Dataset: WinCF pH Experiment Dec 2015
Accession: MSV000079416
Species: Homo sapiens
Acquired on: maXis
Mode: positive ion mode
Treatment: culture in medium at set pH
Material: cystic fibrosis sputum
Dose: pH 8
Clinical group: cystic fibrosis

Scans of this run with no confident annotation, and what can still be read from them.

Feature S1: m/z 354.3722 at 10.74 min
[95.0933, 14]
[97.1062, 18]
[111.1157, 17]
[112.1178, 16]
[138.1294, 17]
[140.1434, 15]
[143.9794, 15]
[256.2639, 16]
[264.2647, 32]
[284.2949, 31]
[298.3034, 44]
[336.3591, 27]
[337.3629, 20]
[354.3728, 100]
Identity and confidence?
Best ion formula, uncertain: C23H48NO+. A better scan would help confirm this. Much of the strong signal is not assigned to this ion.

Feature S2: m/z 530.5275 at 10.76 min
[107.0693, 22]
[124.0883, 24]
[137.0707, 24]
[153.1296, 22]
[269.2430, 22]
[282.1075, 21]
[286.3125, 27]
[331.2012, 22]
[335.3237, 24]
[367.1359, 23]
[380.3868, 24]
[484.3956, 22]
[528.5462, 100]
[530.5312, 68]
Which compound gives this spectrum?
Fragments with one fitting formula: 107.0693 C4H11O3+. Formula: undetermined. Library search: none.

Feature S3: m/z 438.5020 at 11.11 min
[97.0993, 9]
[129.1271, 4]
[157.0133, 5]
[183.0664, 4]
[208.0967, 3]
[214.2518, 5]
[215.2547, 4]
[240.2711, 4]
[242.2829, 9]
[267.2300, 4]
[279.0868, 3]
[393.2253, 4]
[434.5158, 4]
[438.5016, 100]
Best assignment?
Best ion formula, uncertain: C30H64N+.

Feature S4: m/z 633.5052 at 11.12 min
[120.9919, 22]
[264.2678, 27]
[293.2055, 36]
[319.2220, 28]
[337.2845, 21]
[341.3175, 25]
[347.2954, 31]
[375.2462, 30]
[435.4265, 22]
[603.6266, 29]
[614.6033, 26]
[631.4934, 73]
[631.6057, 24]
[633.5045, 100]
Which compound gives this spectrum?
Formula: undetermined. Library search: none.

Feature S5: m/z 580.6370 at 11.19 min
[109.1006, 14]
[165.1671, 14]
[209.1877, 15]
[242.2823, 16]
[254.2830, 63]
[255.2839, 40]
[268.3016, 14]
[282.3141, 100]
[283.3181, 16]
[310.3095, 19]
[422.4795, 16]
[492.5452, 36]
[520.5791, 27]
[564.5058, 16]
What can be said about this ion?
Best ion formula, uncertain: C39H82NO+. Estimated probability 0.55.
Assigned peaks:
520.5791 C36H74N+ (C3H8O lost)
492.5452 C34H70N+ (C5H12O lost)
282.3141 C19H40N+
254.2830 C17H36N+
242.2823 C16H36N+
109.1006 C8H13+

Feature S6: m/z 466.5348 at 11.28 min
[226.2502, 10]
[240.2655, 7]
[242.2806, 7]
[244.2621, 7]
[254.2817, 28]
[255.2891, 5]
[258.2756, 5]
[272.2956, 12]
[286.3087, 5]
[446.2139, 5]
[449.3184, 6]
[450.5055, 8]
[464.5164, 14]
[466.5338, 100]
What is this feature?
Best ion formula, uncertain: C32H68N+. A better scan would help confirm this.

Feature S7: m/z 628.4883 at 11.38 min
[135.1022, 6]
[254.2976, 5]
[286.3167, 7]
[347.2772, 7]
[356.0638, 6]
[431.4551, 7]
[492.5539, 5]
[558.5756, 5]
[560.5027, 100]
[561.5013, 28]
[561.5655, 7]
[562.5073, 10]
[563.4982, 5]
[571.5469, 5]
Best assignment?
Best ion formula, uncertain: C39H66NO5+. Estimated probability 0.59.
Assigned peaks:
347.2772 C19H39O5+
135.1022 C6H15O3+

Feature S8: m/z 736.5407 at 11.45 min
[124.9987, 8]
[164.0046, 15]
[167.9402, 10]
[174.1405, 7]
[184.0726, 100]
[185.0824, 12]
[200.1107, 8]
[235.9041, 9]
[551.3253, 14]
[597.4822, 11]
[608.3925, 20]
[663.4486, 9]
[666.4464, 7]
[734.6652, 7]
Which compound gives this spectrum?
A weak lead: PS O-33:0, C39H78NO9P, [M+H]+. A better scan would help confirm this. Estimated probability 0.51.
Assigned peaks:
608.3925 C30H59NO9P+
597.4822 C32H70O7P+
185.0824 C12H11NO+•
124.9987 C2H6O4P+

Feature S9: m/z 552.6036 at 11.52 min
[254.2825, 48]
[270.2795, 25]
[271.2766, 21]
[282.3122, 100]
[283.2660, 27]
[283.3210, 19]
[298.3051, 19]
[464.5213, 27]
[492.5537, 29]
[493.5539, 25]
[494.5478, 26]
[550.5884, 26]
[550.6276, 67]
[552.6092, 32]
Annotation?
Best ion formula, uncertain: C37H78NO+. Much of the strong signal is not assigned to this ion.

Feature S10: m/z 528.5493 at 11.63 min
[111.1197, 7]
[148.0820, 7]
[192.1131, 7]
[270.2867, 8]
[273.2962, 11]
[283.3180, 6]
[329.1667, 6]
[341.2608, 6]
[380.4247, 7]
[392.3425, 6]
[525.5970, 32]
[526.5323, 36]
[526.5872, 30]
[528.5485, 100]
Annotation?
Best ion formula, uncertain: C37H70N+. A better scan would help confirm this.

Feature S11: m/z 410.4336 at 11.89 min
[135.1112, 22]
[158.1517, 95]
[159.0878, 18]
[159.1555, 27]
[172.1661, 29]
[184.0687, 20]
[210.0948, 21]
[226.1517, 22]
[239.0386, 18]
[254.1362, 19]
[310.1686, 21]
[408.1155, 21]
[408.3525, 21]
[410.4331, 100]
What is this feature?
Best ion formula, uncertain: C27H56NO+. Much of the strong signal is not assigned to this ion.

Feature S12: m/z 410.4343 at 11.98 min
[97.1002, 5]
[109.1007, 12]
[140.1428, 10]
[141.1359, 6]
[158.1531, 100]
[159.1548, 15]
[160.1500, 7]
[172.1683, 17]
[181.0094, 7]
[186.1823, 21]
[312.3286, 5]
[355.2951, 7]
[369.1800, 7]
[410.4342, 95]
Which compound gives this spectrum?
Best ion formula, uncertain: C27H56NO+. A better scan would help confirm this. Estimated probability 0.88.
Assigned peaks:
410.4342 precursor
172.1683 C10H22NO+
158.1531 C9H20NO+
140.1428 C9H18N+
109.1007 C8H13+
97.1002 C7H13+

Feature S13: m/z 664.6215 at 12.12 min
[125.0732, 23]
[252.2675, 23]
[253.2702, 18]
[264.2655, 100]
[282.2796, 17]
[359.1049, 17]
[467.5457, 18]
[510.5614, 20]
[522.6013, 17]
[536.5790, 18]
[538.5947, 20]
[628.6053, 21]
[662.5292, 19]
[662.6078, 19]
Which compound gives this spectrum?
The ion is C42H82NO4+. A better scan would help confirm this. Much of the strong signal is not assigned to this ion.

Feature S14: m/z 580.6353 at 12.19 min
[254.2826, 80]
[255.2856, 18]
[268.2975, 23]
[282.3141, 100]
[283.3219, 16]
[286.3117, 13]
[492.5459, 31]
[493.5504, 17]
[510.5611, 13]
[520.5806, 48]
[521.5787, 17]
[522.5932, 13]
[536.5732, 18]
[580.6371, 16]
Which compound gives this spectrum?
Best ion formula, uncertain: C39H82NO+. Estimated probability 0.84.
Assigned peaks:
580.6371 precursor
536.5732 C36H74NO+ (C3H8 lost)
522.5932 C36H76N+ (C3H6O lost)
520.5806 C36H74N+ (C3H8O lost)
510.5611 C34H72NO+ (C5H10 lost)
492.5459 C34H70N+ (C5H12O lost)
282.3141 C19H40N+
268.2975 C18H38N+
254.2826 C17H36N+

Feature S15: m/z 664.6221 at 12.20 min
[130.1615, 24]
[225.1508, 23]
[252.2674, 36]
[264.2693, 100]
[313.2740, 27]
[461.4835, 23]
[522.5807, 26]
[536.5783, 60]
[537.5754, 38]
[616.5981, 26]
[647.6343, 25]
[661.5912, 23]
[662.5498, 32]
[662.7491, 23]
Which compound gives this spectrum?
The ion is C42H82NO4+. A better scan would help confirm this.
